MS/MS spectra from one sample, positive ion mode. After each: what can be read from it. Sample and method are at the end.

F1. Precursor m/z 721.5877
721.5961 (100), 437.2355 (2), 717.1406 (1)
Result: Ion formula probably C51H77O2+. This scan alone may not settle the call. Retention time: 201 s.

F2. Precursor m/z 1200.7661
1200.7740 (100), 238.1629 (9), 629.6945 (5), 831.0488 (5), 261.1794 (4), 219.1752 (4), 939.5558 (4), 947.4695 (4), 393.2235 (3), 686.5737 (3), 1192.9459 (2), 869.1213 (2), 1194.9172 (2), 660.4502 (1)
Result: Ion formula probably C73H108NaO12+. The selected precursor is its M+1 isotope peak. Retention time: 205 s.

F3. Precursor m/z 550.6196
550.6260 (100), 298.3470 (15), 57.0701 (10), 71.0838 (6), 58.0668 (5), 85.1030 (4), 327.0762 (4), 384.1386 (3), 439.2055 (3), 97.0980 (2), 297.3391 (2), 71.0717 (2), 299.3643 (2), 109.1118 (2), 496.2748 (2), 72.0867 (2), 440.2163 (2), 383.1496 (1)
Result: Small ions: 71.0838 C5H11+, 57.0701 C4H9+. Retention time: 207 s.

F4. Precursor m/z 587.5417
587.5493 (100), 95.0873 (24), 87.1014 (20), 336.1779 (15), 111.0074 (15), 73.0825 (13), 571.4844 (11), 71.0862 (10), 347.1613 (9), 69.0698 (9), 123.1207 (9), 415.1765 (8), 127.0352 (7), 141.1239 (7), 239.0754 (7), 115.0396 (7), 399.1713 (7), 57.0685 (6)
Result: Ion formula probably C36H72N2NaO2+. This ion alone may not settle the call. Retention time: 208 s.

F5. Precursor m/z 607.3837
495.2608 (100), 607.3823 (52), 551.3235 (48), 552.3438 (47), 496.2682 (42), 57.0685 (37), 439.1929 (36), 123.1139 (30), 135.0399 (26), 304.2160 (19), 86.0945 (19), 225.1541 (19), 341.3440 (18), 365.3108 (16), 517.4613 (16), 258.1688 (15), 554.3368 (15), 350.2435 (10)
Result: Mass differences fit C4H8 to 551.3235. Small ions: 86.0945 C5H12N+, 57.0685 C4H9+. Possible markers: 86.0945 (leucine or isoleucine immonium). Retention time: 210 s.

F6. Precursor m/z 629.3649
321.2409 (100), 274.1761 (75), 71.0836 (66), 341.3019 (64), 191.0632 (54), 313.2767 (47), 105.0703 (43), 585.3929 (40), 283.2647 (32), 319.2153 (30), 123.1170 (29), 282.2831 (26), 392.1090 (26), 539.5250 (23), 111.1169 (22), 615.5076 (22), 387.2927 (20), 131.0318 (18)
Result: Ion formula probably C38H55NaO4P+. This ion alone may not settle the call. Retention time: 210 s.

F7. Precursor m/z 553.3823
553.3842 (100, C33H54NaO5+ precursor), 313.1808 (85, C20H25O3+), 89.0595 (79), 141.1617 (64, C10H21+), 327.1977 (57, C21H27O3+), 282.9735 (37), 341.3089 (32), 263.1979 (25), 135.0990 (24), 416.1209 (20), 293.2358 (19), 197.9686 (17), 133.0784 (17), 538.3753 (15)
Result: Tentatively vitamin e succinate, Cc1c(C)c2c(c(C)c1OC(=O)CCC(=O)O)CCC(C)(CCCC(C)CCCC(C)CCCC(C)C)O2 or a related isomer (C33H54O5, [M+Na]+). This scan alone may not settle the call. Retention time: 212 s.
Structure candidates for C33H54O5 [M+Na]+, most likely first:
- vitamin e succinate, Cc1c(C)c2c(c(C)c1OC(=O)CCC(=O)O)CCC(C)(CCCC(C)CCCC(C)CCCC(C)C)O2 (0.64)
- other (0.36)

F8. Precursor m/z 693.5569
693.5639 (100, C40H78NaO7+ precursor), 409.2917 (30, C22H42NaO5+), 57.0333 (24, C3H5O+), 75.0425 (18, C3H7O2+), 95.0835 (18), 437.3249 (13, C24H46NaO5+), 85.1004 (11, C6H13+), 57.0690 (10, C4H9+), 267.2708 (8), 58.0732 (7), 76.0467 (6), 138.1359 (6), 67.0564 (6), 109.1017 (6, C8H13+), 438.3228 (5), 410.2890 (4), 437.4058 (4), 439.3371 (4)
Result: Likely formula C40H78O7 ([M+Na]+, ion C40H78NaO7+). Retention time: 213 s.

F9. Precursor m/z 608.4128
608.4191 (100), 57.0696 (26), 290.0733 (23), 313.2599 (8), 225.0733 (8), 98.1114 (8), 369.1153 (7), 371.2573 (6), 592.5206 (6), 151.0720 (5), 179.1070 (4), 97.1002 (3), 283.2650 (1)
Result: Ion formula probably C36H60NNaO3P+. This ion alone may not settle the call. Retention time: 215 s.

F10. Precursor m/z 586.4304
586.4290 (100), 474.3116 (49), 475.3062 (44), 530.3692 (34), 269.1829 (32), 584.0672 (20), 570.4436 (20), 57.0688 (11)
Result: Mass differences fit C4H8 to 530.3692. Small ions: 57.0688 C4H9+. Retention time: 216 s.

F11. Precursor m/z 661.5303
661.5340 (100, C39H74NaO6+ precursor), 321.2365 (10, C18H34NaO3+), 57.0703 (6, C4H9+), 377.2617 (6, C21H38NaO4+), 311.2912 (5, C20H39O2+), 495.2637 (3), 591.4558 (2, C34H64NaO6+ (C5H10 lost)), 617.5507 (2, C38H74NaO4+ (CO2 lost)), 391.3409 (2, C22H47O5+), 327.0705 (2), 324.2588 (1), 322.2466 (1), 439.2193 (1), 249.2645 (1), 111.1121 (1), 131.1701 (1)
Result: Ion formula probably C39H74NaO6+. This scan alone may not settle the call. Retention time: 218 s.

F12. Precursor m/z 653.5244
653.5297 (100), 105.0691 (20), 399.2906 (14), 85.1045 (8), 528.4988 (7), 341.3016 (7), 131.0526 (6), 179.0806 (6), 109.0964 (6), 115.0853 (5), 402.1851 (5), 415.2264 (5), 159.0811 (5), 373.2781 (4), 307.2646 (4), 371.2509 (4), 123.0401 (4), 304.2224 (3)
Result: Small ions: 115.0853 C5H11N2O+. Retention time: 220 s.

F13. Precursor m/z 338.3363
69.0694 (100, C5H9+), 57.0707 (76, C4H9+), 71.0853 (75, C5H11+), 83.0850 (75, C6H11+), 97.0660 (60, C6H9O+), 139.1095 (52), 97.1016 (51, C7H13+), 95.0853 (47, C7H11+), 149.1298 (44), 55.0543 (37, C4H7+), 111.1138 (36), 125.0975 (36), 81.0702 (31, C6H9+), 142.1250 (30), 121.1001 (29, C9H13+), 303.3002 (27), 96.0864 (26), 98.0641 (25)
Result: Ion formula probably C22H44NO+. Retention time: 224 s.

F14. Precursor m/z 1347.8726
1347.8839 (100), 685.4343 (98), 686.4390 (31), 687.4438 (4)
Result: Ion formula C84H126NaO8P2+; adduct and structure open. This ion alone may not settle the call. Much of the strong signal is not assigned to this ion. Retention time: 228 s.

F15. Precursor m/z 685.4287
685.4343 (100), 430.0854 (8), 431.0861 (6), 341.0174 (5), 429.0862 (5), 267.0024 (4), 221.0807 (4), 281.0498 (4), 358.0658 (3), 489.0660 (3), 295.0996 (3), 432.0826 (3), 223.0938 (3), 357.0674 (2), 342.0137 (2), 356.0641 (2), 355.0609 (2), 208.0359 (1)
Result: Ion formula probably C42H63NaO4P+. This ion alone may not settle the call. Retention time: 236 s.

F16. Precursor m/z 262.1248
262.1272 (100, C11H20NO6+ precursor), 73.0289 (28, C3H5O2+), 57.0333 (18, C3H5O+), 131.0317 (9), 101.0230 (7, C4H5O3+), 60.0827 (6), 101.0583 (4, C5H9O2+), 179.1158 (2), 104.1088 (2), 157.0544 (2), 132.0361 (2), 84.0793 (2, C5H10N+), 132.1014 (2, C6H14NO2+), 218.1374 (2, C10H20NO4+ (CO2 lost)), 175.1495 (2), 206.1125 (1)
Result: Ion formula probably C11H20NO6+. This scan alone may not settle the call. Retention time: 240 s.

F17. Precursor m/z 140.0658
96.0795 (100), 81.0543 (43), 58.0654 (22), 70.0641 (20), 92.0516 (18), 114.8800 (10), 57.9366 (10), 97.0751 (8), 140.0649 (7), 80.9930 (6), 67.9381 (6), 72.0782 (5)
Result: Small ions: 70.0641 C4H8N+. Possible markers: 70.0641 (proline immonium). Retention time: 241 s.

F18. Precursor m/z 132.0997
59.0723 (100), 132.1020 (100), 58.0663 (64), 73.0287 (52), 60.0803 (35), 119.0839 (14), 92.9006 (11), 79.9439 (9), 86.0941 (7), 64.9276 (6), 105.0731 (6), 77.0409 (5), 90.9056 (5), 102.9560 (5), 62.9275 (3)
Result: Small ions: 60.0803 C3H10N+. Retention time: 243 s.

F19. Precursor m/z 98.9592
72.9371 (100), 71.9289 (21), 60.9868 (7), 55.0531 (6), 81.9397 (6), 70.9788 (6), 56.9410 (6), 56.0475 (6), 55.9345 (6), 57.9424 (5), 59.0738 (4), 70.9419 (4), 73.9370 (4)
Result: Likely inorganic or metal-containing ion. Retention time: 244 s.

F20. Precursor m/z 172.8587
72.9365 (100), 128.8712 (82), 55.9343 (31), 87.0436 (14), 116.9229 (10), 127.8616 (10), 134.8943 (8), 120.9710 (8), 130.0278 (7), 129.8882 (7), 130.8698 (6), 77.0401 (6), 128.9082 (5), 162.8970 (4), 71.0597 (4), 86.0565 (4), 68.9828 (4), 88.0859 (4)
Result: Likely inorganic or metal-containing ion. Retention time: 251 s.

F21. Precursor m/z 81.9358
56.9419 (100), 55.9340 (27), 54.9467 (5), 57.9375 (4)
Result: Likely inorganic or metal-containing ion. Retention time: 264 s.

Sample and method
Species: Antarctic bacteria
Mass spectrometer: Agilent QTOF
Study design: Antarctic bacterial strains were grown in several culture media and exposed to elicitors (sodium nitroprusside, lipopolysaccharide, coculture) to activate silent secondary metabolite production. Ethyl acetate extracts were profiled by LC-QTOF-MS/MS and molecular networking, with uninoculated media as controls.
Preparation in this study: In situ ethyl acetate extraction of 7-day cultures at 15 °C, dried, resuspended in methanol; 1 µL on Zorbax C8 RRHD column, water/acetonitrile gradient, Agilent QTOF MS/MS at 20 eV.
Run details: treatment: sodium nitroprusside (SNP); medium: YEME
Project: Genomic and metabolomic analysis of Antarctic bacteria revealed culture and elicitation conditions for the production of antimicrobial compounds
